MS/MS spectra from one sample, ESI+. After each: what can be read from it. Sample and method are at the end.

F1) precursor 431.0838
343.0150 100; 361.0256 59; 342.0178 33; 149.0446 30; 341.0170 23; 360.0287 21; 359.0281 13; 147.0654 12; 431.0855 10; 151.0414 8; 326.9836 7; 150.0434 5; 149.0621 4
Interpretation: Reads as metal adduct ion. Estimated probability 0.54. Eluted at 3036 s.

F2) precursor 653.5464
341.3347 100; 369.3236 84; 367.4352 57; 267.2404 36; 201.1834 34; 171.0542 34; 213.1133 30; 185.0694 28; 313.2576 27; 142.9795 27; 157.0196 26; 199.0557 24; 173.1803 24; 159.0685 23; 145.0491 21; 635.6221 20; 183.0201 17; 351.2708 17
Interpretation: The ion is C43H73O4+. This scan alone may not settle the call. Much of the strong signal is not assigned to this ion. Eluted at 3037 s.

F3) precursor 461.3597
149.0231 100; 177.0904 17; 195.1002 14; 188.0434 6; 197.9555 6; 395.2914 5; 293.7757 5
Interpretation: Ion formula probably C29H49O4+. Estimated probability 0.88. Eluted at 3045 s.
Peaks:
149.0231 = C8H5O3+
177.0904 = C11H13O2+

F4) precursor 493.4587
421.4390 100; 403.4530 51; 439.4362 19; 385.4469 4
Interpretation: Ion formula probably C32H61O3+. This ion alone may not settle the call. Estimated probability 0.62. Eluted at 3053 s.
Peaks:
421.4390 = C29H57O+ (C3H4O2 lost)

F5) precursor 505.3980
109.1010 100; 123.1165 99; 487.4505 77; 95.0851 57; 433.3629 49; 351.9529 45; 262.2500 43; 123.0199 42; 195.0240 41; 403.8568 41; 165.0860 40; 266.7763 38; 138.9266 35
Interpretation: Ion formula probably C30H53N2O4+. This scan alone may not settle the call. Eluted at 3066 s.

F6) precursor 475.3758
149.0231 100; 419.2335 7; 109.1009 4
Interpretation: C30H51O4+; most likely C30H50O4 as [M+H]+. No structure assigned. Estimated probability 0.94. Eluted at 3070 s.
Structure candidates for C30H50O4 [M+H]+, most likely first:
Diundecyl phthalate, CCCCCCCCCCCOC(=O)c1ccccc1C(=O)OCCCCCCCCCCC: 0.30
bis(9-methyldecyl) benzene-1,2-dicarboxylate, CC(C)CCCCCCCCOC(=O)c1ccccc1C(=O)OCCCCCCCCC(C)C: 0.11
2-docosoxycarbonylbenzoic acid, CCCCCCCCCCCCCCCCCCCCCCOC(=O)c1ccccc1C(=O)O: 0.08
1-O-decyl 2-O-dodecyl benzene-1,2-dicarboxylate, CCCCCCCCCCCCOC(=O)c1ccccc1C(=O)OCCCCCCCCCC: 0.05
diundecan-2-yl benzene-1,2-dicarboxylate, CCCCCCCCCC(C)OC(=O)c1ccccc1C(=O)OC(C)CCCCCCCCC: 0.04
something else: 0.42
Peaks:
109.1009 = C8H13+
149.0231 = C8H5O3+

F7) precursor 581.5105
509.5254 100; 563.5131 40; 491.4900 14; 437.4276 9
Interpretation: Reads as inorganic or metal-containing ion. Estimated probability 0.65. Eluted at 3080 s.

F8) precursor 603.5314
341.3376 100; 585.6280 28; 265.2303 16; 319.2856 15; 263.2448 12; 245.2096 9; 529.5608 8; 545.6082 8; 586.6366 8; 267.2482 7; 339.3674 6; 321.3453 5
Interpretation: Ion formula probably C39H71O4+. Eluted at 3095 s.

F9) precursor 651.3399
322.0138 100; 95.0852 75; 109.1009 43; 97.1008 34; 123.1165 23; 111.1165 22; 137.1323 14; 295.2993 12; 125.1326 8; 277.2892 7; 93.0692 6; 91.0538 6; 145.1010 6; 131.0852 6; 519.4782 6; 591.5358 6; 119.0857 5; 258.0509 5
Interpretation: Fragments with one fitting formula: 145.1010 C11H13+, 137.1323 C10H17+, 131.0852 C10H11+, 125.1326 C9H17+, 123.1165 C9H15+, 111.1165 C8H15+, 109.1009 C8H13+, 97.1008 C7H13+, 95.0852 C7H11+, 93.0692 C7H9+, 91.0538 C7H7+. Formula candidates: C40H47N2O6+, score 0.13. Eluted at 3104 s.

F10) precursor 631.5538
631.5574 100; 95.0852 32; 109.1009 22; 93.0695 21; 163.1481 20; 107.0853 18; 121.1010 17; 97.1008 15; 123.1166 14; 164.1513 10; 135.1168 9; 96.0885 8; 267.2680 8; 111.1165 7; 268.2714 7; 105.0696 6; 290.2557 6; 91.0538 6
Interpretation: Fragments with one fitting formula: 163.1481 C12H19+, 135.1168 C10H15+, 123.1166 C9H15+, 121.1010 C9H13+, 111.1165 C8H15+, 109.1009 C8H13+, 107.0853 C8H11+, 105.0696 C8H9+, 97.1008 C7H13+, 95.0852 C7H11+, 93.0695 C7H9+, 91.0538 C7H7+. Formula candidates: C43H71N2O+, score 0.08. Eluted at 3106 s.

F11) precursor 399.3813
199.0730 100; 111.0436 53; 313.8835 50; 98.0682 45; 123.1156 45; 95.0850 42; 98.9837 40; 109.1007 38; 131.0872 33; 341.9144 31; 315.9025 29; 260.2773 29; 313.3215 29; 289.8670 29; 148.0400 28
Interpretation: Ion formula probably C25H51O3+. This ion alone may not settle the call. Eluted at 3129 s.

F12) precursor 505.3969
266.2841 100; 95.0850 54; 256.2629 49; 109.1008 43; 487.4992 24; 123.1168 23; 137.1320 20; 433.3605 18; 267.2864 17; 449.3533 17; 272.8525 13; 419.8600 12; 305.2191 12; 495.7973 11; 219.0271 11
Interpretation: Ion formula probably C30H53N2O4+. This scan alone may not settle the call. Estimated probability 0.68. Eluted at 3136 s.
Peaks:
95.0850 = C7H11+
109.1008 = C8H13+
123.1168 = C9H15+
137.1320 = C10H17+
256.2629 = C16H34NO+
266.2841 = C18H36N+

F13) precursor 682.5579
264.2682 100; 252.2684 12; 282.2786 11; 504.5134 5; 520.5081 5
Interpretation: Probably HexCer 34:1;O2, C40H77NO8, as [M+H-H2O]+. Estimated probability 0.81. Eluted at 3139 s.
Peaks:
252.2684 = C17H34N+
264.2682 = C18H34N+
282.2786 = C18H36NO+
504.5134 = C34H66NO+ (C6H10O6 lost)
520.5081 = C34H66NO2+ (C6H10O5 lost)

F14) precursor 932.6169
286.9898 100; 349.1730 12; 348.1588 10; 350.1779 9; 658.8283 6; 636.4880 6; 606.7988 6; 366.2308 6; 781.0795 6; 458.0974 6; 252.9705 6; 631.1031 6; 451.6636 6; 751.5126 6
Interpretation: Tentatively the lipid PI 40:4 (C49H87O13P, [M+NH4]+). This scan alone may not settle the call. Estimated probability 0.69. Eluted at 3167 s.
Peaks:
348.1588 = C22H22NO3+

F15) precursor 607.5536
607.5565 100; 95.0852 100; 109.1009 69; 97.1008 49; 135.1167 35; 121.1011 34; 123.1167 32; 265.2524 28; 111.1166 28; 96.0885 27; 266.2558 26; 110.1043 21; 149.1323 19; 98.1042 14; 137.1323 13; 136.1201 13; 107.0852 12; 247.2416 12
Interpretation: Fragments with one fitting formula: 149.1323 C11H17+, 137.1323 C10H17+, 135.1167 C10H15+, 123.1167 C9H15+, 121.1011 C9H13+, 111.1166 C8H15+, 109.1009 C8H13+, 107.0852 C8H11+, 97.1008 C7H13+, 95.0852 C7H11+. Formula candidates: C41H71N2O+, score 0.10. Eluted at 3172 s.

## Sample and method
Species: Homo sapiens
MS platform: LTQ Orbitrap Velos
Run details: method: lipidomics, positive mode; material: Calu-3 2B4 cells; time: 18 hours; treatment: MERS-CoV delta35 mutant infection
Study: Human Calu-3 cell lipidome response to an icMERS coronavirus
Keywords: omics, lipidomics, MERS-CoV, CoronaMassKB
